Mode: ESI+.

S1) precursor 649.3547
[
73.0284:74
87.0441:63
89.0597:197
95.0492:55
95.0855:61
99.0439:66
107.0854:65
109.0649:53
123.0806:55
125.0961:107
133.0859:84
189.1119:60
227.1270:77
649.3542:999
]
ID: Tentative formulas, best first: C33H54NaO11+, score 0.28. Fragments with one fitting formula: 133.0859 C6H13O3+, 125.0961 C8H13O+, 123.0806 C8H11O+, 109.0649 C7H9O+, 107.0854 C8H11+, 99.0439 C5H7O2+, 95.0855 C7H11+, 95.0492 C6H7O+, 89.0597 C4H9O2+, 87.0441 C4H7O2+, 73.0284 C3H5O2+. Possible markers: 133.0859 (polyethylene glycol unit), 89.0597 (polyethylene glycol unit). Observed at 298 s.

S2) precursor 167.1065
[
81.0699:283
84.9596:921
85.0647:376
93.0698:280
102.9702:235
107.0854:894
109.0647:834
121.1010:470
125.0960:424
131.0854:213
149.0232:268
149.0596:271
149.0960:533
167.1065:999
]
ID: The ion is C10H15O2+. Confidence 1.00. Observed at 279 s.
Peak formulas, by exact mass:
- 167.1065 = precursor
- 149.0960 = C10H13O+ loss of H2O
- 131.0854 = C10H11+ loss of 2 H2O
- 125.0960 = C8H13O+ loss of C2H2O
- 121.1010 = C9H13+ loss of CH2O2
- 109.0647 = C7H9O+ loss of C3H6O
- 107.0854 = C8H11+ loss of C2H4O2
- 93.0698 = C7H9+ loss of C3H6O2
- 85.0647 = C5H9O+ loss of C5H6O
- 81.0699 = C6H9+ loss of C4H6O2

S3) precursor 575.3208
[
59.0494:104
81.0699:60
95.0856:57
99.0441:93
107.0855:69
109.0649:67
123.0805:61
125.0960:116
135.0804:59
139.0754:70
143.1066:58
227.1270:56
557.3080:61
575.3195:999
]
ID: Tentative formulas, best first: C32H47O9+, score 0.81; C24H51N2O11S+, score 0.14. The first would be C32H46O9 as [M+H]+. Assuming C32H47O9+: fragments: 227.1270 C12H19O4+, 143.1066 C8H15O2+, 139.0754 C8H11O2+, 135.0804 C9H11O+, 125.0960 C8H13O+, 123.0805 C8H11O+, 109.0649 C7H9O+, 107.0855 C8H11+, 99.0441 C5H7O2+, 95.0856 C7H11+, 81.0699 C6H9+, 59.0494 C3H7O+. Observed at 301 s.

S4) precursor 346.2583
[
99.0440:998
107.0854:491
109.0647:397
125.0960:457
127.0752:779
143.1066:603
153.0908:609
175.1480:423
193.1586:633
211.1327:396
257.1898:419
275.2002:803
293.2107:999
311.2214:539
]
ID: Likely formula C18H32O5 ([M+NH4]+, ion C18H36NO5+). Confidence 0.88. Observed at 225 s.
Peak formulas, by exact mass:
- 311.2214 = C18H31O4+ loss of H2O + NH3
- 293.2107 = C18H29O3+ loss of 2 H2O + NH3
- 275.2002 = C18H27O2+ loss of H9NO3
- 257.1898 = C18H25O+ loss of H11NO4
- 175.1480 = C13H19+
- 153.0908 = C9H13O2+
- 143.1066 = C8H15O2+
- 127.0752 = C7H11O2+
- 125.0960 = C8H13O+
- 109.0647 = C7H9O+
- 107.0854 = C8H11+
- 99.0440 = C5H7O2+

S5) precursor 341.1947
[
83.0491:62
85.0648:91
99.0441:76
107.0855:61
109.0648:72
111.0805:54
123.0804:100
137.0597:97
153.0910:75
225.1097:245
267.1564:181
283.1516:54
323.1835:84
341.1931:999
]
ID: Losses from the precursor: H2O to 323.1835. Fragments with one fitting formula: 153.0910 C9H13O2+, 137.0597 C8H9O2+, 123.0804 C8H11O+, 111.0805 C7H11O+, 109.0648 C7H9O+, 107.0855 C8H11+, 99.0441 C5H7O2+, 85.0648 C5H9O+, 83.0491 C5H7O+. Observed at 192 s.

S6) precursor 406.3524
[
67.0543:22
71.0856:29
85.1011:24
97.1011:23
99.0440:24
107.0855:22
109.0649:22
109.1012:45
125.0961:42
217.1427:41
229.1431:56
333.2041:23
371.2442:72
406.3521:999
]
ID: Fragments with one fitting formula: 125.0961 C8H13O+, 109.1012 C8H13+, 109.0649 C7H9O+, 107.0855 C8H11+, 99.0440 C5H7O2+, 97.1011 C7H13+, 85.1011 C6H13+, 71.0856 C5H11+, 67.0543 C5H7+. Observed at 297 s.

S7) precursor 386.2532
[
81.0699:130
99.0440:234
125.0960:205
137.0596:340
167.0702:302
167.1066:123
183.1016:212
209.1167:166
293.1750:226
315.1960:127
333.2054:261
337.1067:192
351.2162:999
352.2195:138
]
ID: Tentative composition C20H36NO6+. This ion alone may not settle the call. Confidence 0.72. Observed at 267 s.
Peak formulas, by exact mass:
- 351.2162 = C20H31O5+ loss of H2O + NH3
- 333.2054 = C20H29O4+ loss of 2 H2O + NH3
- 315.1960 = C20H27O3+ loss of H9NO3
- 293.1750 = C17H25O4+ loss of C3H11NO2
- 209.1167 = C12H17O3+
- 183.1016 = C10H15O3+
- 167.1066 = C10H15O2+
- 167.0702 = C9H11O3+
- 137.0596 = C8H9O2+
- 125.0960 = C8H13O+
- 99.0440 = C5H7O2+
- 81.0699 = C6H9+

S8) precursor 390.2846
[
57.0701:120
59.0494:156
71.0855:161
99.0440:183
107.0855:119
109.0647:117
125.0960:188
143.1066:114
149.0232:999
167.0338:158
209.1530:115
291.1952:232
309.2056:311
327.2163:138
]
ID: The ion is C20H40NO6+. This scan alone may not settle the call. Confidence 0.91. Observed at 225 s.
Peak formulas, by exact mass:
- 327.2163 = C18H31O5+ loss of C2H9NO
- 309.2056 = C18H29O4+ loss of C2H11NO2
- 291.1952 = C18H27O3+ loss of C2H13NO3
- 209.1530 = C13H21O2+
- 167.0338 = C8H7O4+
- 149.0232 = C8H5O3+
- 143.1066 = C8H15O2+
- 125.0960 = C8H13O+
- 109.0647 = C7H9O+
- 107.0855 = C8H11+
- 99.0440 = C5H7O2+
- 71.0855 = C5H11+
- 59.0494 = C3H7O+
- 57.0701 = C4H9+

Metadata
Source given for the study: built environment
Acquired on: Q Exactive
Study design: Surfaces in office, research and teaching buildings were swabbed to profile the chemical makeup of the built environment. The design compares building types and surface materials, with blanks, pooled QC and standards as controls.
Material: wood surface swab
Setting: research building
Extract: 50% ethanol
Method: C18 positive ESI Q Exactive Plus
Surface location: conference_room_table
Study: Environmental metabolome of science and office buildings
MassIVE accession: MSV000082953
